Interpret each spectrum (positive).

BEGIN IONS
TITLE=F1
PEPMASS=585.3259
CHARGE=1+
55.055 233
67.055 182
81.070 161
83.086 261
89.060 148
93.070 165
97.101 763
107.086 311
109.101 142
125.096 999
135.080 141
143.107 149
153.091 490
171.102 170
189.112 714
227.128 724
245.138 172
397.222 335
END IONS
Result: Best ion formula, uncertain: C30H49O11+. Eluted at 3.6 min.
Annotated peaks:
55.055 C4H7+
67.055 C5H7+
81.070 C6H9+
83.086 C6H11+
89.060 C4H9O2+
93.070 C7H9+
97.101 C7H13+
107.086 C8H11+
109.101 C8H13+
143.107 C8H15O2+
153.091 C9H13O2+
171.102 C9H15O3+
189.112 C9H17O4+
227.128 C12H19O4+
245.138 C12H21O5+
397.222 C21H33O7+

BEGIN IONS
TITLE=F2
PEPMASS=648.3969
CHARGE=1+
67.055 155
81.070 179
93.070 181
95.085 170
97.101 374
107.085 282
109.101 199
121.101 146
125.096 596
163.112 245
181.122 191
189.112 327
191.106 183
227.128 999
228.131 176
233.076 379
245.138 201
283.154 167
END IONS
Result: C32H58NO12+; most likely C32H54O12 as [M+NH4]+. No structure assigned. A better scan would help confirm this. Eluted at 3.6 min.
Annotated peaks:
67.055 C5H7+
81.070 C6H9+
93.070 C7H9+
95.085 C7H11+
97.101 C7H13+
107.085 C8H11+
109.101 C8H13+
163.112 C11H15O+
181.122 C11H17O2+
189.112 C9H17O4+
191.106 C12H15O2+
227.128 C12H19O4+
245.138 C12H21O5+
283.154 C15H23O5+

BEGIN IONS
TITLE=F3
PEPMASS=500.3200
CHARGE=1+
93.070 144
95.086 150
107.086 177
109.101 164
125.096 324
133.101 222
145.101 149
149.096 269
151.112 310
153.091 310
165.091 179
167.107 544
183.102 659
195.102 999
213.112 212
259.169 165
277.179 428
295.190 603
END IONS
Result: C26H46NO8+; most likely C26H42O8 as [M+NH4]+. No structure assigned. A better scan would help confirm this. Eluted at 3.6 min.
Annotated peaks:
93.070 C7H9+
95.086 C7H11+
107.086 C8H11+
109.101 C8H13+
145.101 C11H13+
151.112 C10H15O+
153.091 C9H13O2+
165.091 C10H13O2+
167.107 C10H15O2+
183.102 C10H15O3+
195.102 C11H15O3+
213.112 C11H17O4+
259.169 C17H23O2+
277.179 C17H25O3+
295.190 C17H27O4+

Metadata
Sample origin: Homo sapiens
MS platform: Q Exactive
Material: oral cavity swab
Method: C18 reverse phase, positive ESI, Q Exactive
Extract: ethanol-water (9:1)
Time: day 3
